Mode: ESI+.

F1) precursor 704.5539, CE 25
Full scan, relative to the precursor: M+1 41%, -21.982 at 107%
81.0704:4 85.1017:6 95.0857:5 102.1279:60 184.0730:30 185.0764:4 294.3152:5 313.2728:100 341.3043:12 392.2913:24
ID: Tentatively the lipid PE O-34:1 (C39H78NO7P, [M+H]+). Elutes at 704 s.

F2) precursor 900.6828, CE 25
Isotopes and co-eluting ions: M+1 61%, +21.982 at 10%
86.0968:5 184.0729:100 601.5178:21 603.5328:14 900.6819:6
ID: Probably PC O-46:8, C54H94NO7P, as [M+H]+. Elutes at 726 s.

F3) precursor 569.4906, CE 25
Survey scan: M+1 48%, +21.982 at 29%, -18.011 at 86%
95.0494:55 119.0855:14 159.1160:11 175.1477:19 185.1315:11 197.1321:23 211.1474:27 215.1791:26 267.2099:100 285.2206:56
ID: Tentative composition C38H65O3+. Elutes at 776 s.

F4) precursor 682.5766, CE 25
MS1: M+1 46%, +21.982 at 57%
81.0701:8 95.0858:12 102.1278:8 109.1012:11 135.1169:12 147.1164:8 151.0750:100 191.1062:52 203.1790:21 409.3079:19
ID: Fragments with one fitting formula: 135.1169 C10H15+, 109.1012 C8H13+, 102.1278 C6H16N+, 95.0858 C7H11+, 81.0701 C6H9+. Formula: undetermined. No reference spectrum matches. Elutes at 705 s.

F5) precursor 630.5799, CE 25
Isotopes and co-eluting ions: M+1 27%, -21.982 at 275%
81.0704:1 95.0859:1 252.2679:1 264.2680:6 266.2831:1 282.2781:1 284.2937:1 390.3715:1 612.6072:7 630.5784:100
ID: Composition C39H77NNaO3+; not identified further. This ion alone may not settle the call. Elutes at 765 s.

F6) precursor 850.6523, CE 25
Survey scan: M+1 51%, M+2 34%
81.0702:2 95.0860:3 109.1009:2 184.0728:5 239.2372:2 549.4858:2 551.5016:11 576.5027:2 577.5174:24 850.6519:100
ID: Probably HexCer 42:1;O2, C48H93NO8, as [M+K]+. This ion alone may not settle the call. Elutes at 803 s.

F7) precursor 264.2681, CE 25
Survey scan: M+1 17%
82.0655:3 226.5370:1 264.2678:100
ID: Composition C18H34N+; not identified further. A better scan would help confirm this. Elutes at 795 s.

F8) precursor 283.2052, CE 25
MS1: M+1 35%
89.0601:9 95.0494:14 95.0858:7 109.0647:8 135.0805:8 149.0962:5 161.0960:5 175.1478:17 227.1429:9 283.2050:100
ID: Precursor loses C4H8 to 227.1429. Tentative composition C20H27O+. Elutes at 788 s.
Structure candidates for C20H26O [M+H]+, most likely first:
  13% 3,4-didehydroretinal, CC(C=CC=C(C)C=CC1=C(C)C=CCC1(C)C)=CC=O
  5% C=C1CC2C3CC=C4C=C(C)CCC4C3CCC2(C)C1=O
  82% something else

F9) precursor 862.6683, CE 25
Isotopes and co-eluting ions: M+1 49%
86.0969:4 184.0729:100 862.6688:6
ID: Ion C51H93NO7P+, likely [M+H]+ of C51H92NO7P; structure open. Likely class: Glycerophospholipids. Elutes at 710 s.

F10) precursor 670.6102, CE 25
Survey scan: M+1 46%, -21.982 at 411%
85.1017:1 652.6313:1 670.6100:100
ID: Composition C42H81NNaO3+; not identified further. This ion alone may not settle the call. Elutes at 762 s.

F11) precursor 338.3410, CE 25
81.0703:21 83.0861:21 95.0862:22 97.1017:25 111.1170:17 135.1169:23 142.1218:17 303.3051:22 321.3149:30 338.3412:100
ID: Precursor loses NH3 to 321.3149, H2O + NH3 to 303.3051. Probably FA 22:1 amide, C22H43NO, as [M+H]+. Elutes at 781 s.

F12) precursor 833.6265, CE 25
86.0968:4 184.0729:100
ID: Tentative composition C49H87NO7P+. What was isolated is the M+1 isotope of that ion. The spectrum may be mixed. Elutes at 750 s.

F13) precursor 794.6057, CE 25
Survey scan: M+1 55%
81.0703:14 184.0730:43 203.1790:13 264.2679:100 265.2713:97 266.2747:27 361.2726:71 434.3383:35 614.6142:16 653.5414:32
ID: Fragments with one fitting formula: 81.0703 C6H9+. Formula: undetermined. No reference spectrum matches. Elutes at 740 s.

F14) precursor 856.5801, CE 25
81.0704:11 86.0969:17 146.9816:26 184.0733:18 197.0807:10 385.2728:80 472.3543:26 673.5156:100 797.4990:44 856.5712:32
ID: Probably PC 40:6, C48H84NO8P, as [M+Na]+. This ion alone may not settle the call. The spectrum may be mixed. Elutes at 691 s.

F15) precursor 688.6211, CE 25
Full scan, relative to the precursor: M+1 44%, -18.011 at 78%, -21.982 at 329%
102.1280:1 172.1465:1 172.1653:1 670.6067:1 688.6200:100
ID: Tentatively the lipid Cer 42:1;O3 (C42H83NO4, [M+Na]+). This ion alone may not settle the call. Elutes at 762 s.

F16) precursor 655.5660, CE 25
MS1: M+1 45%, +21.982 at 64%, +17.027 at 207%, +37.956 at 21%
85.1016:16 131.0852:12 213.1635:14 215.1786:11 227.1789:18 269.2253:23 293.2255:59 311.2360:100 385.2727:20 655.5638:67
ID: Composition C43H75O4+; not identified further. Elutes at 755 s.

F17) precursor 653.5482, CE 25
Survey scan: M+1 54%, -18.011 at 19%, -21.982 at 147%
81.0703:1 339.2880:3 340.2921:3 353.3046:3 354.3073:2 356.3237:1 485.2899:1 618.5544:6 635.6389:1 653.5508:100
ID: Fragments with one fitting formula: 81.0703 C6H9+. Formula: undetermined. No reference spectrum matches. Elutes at 759 s.

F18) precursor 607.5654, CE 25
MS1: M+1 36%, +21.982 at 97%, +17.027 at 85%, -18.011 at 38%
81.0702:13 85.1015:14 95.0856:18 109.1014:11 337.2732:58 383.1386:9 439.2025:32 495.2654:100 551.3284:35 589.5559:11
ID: Precursor loses H2O to 589.5559. Fragments with one fitting formula: 109.1014 C8H13+, 95.0856 C7H11+, 85.1015 C6H13+, 81.0702 C6H9+. Formula: undetermined. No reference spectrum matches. Elutes at 792 s.

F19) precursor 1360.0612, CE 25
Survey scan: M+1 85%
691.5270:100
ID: Composition C86H144NaO10+; not identified further. This ion alone may not settle the call. Some main peaks are unassigned, so the spectrum may be mixed. Elutes at 696 s.

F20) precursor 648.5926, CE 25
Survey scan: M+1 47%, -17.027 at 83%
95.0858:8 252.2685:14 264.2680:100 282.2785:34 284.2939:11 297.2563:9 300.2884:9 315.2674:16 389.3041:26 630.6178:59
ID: Tentative composition C41H78NO4+. This ion alone may not settle the call. Elutes at 758 s.

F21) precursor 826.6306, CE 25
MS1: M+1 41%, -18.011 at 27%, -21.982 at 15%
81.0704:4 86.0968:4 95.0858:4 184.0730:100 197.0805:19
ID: Tentative composition C47H89NO8P+. Elutes at 731 s.

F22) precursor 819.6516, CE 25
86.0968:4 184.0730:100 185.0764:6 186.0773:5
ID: Ion C45H92N2O8P+, likely [M+NH4]+ of C45H88NO8P; structure open. The spectrum may be mixed. Elutes at 713 s.

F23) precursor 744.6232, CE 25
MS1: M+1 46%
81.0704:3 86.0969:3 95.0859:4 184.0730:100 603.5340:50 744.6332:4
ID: Tentative composition C43H87NO6P+. Elutes at 703 s.

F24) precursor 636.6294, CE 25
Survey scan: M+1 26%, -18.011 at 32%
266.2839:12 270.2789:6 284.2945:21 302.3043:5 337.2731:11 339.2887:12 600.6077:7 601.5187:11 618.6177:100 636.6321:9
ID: Tentatively the lipid Cer 41:1;O2 (C41H81NO3, [M+H]+). Elutes at 787 s.

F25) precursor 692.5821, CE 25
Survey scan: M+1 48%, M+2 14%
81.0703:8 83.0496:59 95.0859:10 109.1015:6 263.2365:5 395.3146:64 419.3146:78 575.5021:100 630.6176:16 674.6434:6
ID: Fragments with one fitting formula: 109.1015 C8H13+, 95.0859 C7H11+, 83.0496 C5H7O+, 81.0703 C6H9+. Ranked ion formulas (unconfirmed): C42H78NO6+ (score 0.89, explains 83%). If right, neutral C42H74O6, [M+NH4]+. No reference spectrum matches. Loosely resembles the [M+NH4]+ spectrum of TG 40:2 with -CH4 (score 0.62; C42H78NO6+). Elutes at 769 s.

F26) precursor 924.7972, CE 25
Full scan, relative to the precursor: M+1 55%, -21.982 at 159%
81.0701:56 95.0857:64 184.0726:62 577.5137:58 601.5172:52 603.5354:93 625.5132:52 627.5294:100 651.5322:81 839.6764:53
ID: Fragments with one fitting formula: 95.0857 C7H11+, 81.0701 C6H9+. Formula: undetermined. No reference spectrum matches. Elutes at 788 s.

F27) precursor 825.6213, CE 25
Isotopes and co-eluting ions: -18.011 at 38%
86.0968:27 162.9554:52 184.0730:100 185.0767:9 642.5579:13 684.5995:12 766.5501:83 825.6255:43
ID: Precursor loses C3H9N to 766.5501. Fragments with one fitting formula: 86.0968 C5H12N+. Formula: undetermined. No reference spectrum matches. Elutes at 716 s.

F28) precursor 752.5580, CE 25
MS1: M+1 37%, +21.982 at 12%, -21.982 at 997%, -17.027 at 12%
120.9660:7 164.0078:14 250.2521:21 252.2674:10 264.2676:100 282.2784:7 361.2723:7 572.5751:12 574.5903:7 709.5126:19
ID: Tentative composition C41H80NNaO7P+. This ion alone may not settle the call. Elutes at 706 s.

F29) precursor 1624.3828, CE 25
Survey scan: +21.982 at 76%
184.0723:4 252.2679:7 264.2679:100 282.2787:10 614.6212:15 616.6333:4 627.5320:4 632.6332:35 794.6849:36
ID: Tentative composition C96H187N2O16+. This ion alone may not settle the call. Elutes at 804 s.

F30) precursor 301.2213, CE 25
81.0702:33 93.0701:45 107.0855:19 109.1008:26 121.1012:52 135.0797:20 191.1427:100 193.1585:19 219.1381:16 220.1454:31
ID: Fragments with one fitting formula: 93.0701 C7H9+, 81.0702 C6H9+. Formula: undetermined. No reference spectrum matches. The spectrum may be mixed. Elutes at 713 s.

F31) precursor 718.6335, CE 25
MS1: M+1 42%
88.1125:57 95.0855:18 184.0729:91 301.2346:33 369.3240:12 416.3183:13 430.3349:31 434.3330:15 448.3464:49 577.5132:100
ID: Fragments with one fitting formula: 95.0855 C7H11+, 88.1125 C5H14N+. Formula: undetermined. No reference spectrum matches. Elutes at 762 s.

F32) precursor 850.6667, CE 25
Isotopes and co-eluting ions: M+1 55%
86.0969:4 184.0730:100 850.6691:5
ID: Probably PC O-42:5, C50H92NO7P, as [M+H]+. Elutes at 693 s.

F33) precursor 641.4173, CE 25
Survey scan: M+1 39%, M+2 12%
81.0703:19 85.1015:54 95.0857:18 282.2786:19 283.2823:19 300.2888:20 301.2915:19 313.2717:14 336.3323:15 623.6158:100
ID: Tentative composition C37H62KO6+. This ion alone may not settle the call. Elutes at 706 s.

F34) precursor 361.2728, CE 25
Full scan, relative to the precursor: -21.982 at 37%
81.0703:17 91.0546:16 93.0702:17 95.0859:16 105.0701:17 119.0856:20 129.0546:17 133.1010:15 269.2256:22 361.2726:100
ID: Composition C23H37O3+; not identified further. Elutes at 716 s.

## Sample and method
Species: Mus musculus
Mass spectrometer: Thermo Q Exactive Plus Orbitrap
Run details: genotype: wild type; material: liver; method: positive mode, reversed phase C18; time: 3 h NAC; treatment: 24 h fasting then N-acetylcysteine; chromatography: Reversed phase; ACQUITY UPLC CSH C18 (100 x 2.1mm,1.7um)
Data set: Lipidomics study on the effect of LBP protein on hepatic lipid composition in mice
